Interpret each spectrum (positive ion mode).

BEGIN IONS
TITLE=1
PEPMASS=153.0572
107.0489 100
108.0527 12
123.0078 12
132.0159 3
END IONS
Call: Tentative composition C8H9O3+. RT = 138 s.
Fragment ions: 107.0489 C7H7O+ (loss of CH2O2)
Chance of each structure for C8H8O3 [M+H]+: Phenoxyacetic acid, O=C(O)COc1ccccc1 (5%); 4-hydroxyphenylacetic acid, O=C(O)Cc1ccc(O)cc1 (5%); 3-Hydroxyphenylacetic acid, O=C(O)Cc1cccc(O)c1 (3%); other (87%)

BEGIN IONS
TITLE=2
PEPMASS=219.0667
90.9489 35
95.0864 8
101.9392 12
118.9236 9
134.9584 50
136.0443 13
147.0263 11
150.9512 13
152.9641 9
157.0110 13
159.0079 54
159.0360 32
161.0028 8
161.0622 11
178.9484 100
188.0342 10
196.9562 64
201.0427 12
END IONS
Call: No formula scored well. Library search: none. RT = 217 s

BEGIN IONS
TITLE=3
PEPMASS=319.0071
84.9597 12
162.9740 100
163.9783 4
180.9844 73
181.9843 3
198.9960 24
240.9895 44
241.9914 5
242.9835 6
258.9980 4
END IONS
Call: Likely inorganic or metal-containing ion. RT = 221 s

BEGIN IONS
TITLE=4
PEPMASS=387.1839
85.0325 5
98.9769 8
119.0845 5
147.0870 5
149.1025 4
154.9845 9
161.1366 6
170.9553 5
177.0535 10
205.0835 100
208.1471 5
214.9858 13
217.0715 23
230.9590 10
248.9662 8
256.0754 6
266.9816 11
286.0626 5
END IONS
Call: Tentative composition C22H27O6+. Much of the strong signal is not assigned to this ion. RT = 235 s

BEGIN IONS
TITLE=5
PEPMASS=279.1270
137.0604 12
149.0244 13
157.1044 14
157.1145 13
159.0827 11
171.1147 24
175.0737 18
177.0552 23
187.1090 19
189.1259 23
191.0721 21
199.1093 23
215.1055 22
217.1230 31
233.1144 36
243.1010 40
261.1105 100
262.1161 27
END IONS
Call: No formula scored well. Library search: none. RT = 251 s

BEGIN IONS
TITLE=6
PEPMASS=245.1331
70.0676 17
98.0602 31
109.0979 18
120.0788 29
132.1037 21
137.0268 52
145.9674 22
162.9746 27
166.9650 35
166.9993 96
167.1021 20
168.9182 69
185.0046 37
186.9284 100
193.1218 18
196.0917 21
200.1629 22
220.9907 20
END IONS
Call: No formula scored well. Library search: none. RT = 261 s

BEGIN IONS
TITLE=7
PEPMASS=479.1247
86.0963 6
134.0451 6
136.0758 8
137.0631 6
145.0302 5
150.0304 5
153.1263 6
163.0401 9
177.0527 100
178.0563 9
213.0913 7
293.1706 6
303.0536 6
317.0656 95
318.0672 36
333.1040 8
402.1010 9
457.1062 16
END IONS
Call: Tentative composition C22H23O12+. Much of the strong signal is not assigned to this ion. RT = 273 s

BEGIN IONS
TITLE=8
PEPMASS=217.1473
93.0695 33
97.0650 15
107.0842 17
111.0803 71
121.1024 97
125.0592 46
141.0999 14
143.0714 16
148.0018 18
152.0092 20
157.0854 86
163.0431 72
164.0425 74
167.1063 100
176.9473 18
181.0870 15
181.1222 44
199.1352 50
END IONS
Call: Losses from the precursor: H2O to 199.1352. No formula scored well. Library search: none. RT = 315 s

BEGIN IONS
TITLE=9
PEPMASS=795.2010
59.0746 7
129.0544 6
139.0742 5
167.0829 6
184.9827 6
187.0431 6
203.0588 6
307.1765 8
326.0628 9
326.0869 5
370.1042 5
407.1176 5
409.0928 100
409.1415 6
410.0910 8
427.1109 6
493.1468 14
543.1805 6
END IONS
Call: Tentative composition C40H36NaO16+. This scan alone may not settle the call. RT = 333 s.
Fragment ions: 139.0742 C6H12NaO2+; 129.0544 C6H9O3+

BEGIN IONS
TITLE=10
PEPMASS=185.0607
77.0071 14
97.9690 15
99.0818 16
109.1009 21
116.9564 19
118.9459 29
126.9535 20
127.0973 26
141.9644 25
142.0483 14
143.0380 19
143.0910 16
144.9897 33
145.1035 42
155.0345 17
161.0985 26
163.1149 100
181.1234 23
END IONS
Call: No formula scored well. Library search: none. RT = 466 s

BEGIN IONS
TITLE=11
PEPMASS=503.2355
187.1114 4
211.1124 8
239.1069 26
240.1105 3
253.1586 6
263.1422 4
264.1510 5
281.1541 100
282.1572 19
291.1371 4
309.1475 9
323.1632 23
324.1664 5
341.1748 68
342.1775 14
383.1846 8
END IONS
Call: Likely COC(=O)C1(C)C(OC(C)=O)CC(OC(C)=O)C2(C)c3c(O)cc(C(C)C)cc3C(O)C(OC(C)=O)C12 (C27H36O10, [M+H-H2O]+). Likely class: Prenol lipids. RT = 477 s.
Fragment ions: 383.1846 C23H27O5+; 341.1748 C21H25O4+; 323.1632 C21H23O3+; 309.1475 C20H21O3+; 291.1371 C20H19O2+; 281.1541 C19H21O2+; 263.1422 C19H19O+; 253.1586 C18H21O+; 239.1069 C16H15O2+; 211.1124 C15H15O+; 187.1114 C13H15O+
Chance of each structure for C27H36O10 [M+H-H2O]+: COC(=O)C1(C)C(OC(C)=O)CC(OC(C)=O)C2(C)c3c(O)cc(C(C)C)cc3C(O)C(OC(C)=O)C12 (84%); other (16%)

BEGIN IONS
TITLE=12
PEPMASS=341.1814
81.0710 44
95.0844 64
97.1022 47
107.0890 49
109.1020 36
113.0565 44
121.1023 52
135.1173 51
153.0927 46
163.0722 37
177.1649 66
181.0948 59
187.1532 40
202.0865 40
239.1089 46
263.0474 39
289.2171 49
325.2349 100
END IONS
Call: Low-mass fragments fit 135.1173 C10H15+, 121.1023 C9H13+, 109.1020 C8H13+, 97.1022 C7H13+, 81.0710 C6H9+. No formula scored well. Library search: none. RT = 482 s

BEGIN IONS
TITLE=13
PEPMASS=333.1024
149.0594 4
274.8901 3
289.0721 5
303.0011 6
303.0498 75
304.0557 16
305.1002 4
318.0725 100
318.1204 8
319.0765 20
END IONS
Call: Tentative formulas, best first: C18H21O2S2+ (57% of fragment height). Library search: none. RT = 486 s

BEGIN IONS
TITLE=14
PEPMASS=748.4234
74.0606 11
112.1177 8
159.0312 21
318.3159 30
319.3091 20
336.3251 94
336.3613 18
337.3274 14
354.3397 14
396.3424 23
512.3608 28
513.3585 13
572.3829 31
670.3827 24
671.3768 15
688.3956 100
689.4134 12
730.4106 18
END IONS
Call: Losses from the precursor: H2O to 730.4106, C2H4O2 to 688.3956. Low-mass fragments fit 74.0606 C3H8NO+. No formula scored well. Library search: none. RT = 492 s

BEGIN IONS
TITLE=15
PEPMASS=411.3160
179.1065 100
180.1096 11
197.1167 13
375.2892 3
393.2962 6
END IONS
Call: Tentative formulas, best first: C24H43O5+ (52% of fragment height). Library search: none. RT = 531 s

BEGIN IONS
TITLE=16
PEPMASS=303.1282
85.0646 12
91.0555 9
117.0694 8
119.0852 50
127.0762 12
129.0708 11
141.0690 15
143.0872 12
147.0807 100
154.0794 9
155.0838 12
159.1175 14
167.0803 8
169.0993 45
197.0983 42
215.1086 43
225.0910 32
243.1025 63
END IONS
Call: Low-mass fragments fit 159.1175 C12H15+, 129.0708 C10H9+, 91.0555 C7H7+. No formula scored well. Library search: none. RT = 532 s

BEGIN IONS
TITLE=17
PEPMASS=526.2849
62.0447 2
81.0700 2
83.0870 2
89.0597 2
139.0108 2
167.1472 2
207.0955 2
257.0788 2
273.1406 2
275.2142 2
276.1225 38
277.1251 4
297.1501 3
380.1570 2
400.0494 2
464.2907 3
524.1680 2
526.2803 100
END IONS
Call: Low-mass fragments fit 89.0597 C4H9O2+, 83.0870 C6H11+, 81.0700 C6H9+. No formula scored well. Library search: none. RT = 560 s

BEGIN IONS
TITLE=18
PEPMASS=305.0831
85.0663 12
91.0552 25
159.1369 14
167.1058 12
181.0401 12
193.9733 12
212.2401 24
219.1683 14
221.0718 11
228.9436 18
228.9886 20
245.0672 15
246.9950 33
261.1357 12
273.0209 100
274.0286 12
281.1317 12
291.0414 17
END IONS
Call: Low-mass fragments fit 91.0552 C7H7+, 85.0663 C5H9O+. Commonly read as 91.0552 (benzyl or tropylium), though other structures fit. No formula scored well. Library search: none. RT = 629 s

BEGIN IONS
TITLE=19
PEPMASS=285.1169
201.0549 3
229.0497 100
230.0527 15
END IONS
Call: Tentative composition C17H17O4+. RT = 632 s.
Fragment ions: 229.0497 C13H9O4+ (loss of C4H8)
Chance of each structure for C17H16O4 [M+H]+: 6-methoxy-5-(3-methylbut-2-enyl)furo[2,3-h]chromen-2-one, COc1c(CC=C(C)C)c2ccc(=O)oc2c2ccoc12 (9%); 4-methoxy-9-(3-methylbut-2-enyl)furo[3,2-g]chromen-7-one, COc1c2ccoc2c(CC=C(C)C)c2oc(=O)ccc12 (8%); other (83%)

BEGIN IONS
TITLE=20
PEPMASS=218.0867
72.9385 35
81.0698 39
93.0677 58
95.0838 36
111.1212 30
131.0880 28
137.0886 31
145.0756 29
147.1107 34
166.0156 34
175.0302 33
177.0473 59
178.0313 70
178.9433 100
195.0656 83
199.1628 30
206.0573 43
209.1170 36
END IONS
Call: No formula scored well. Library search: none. RT = 720 s

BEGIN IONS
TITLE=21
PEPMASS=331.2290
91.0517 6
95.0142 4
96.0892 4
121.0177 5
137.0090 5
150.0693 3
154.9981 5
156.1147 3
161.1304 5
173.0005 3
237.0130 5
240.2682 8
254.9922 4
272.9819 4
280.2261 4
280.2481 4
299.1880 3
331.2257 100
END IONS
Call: Tentative composition C21H31O3+. RT = 721 s

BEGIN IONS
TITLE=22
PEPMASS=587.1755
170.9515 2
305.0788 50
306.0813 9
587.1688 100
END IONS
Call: Tentative composition C34H28NaO8+. This scan alone may not settle the call. RT = 760 s.
Fragment ions: 587.1688 C34H28NaO8+ (precursor); 305.0788 C17H14NaO4+

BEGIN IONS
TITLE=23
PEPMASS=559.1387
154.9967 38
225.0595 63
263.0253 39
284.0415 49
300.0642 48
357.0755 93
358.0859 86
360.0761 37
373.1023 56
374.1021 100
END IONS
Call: Likely siloxane background ion. This scan alone may not settle the call. RT = 861 s

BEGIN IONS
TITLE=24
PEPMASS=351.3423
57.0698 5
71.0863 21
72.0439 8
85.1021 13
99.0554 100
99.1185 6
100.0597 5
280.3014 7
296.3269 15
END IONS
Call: Low-mass fragments fit 99.0554 C4H7N2O+, 85.1021 C6H13+, 72.0439 C3H6NO+, 71.0863 C5H11+, 57.0698 C4H9+. No formula scored well. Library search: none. RT = 996 s

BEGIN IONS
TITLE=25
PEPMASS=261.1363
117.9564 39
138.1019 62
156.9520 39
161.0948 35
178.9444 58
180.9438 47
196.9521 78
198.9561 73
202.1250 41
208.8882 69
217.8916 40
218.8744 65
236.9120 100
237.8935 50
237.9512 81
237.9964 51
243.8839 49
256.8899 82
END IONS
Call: No formula scored well. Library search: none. RT = 1192 s

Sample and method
Instrument: Maxis II HD Bruker q-TOF
Sample: method: filtering window 3 Da; material: NIH natural products library plate 15
Study: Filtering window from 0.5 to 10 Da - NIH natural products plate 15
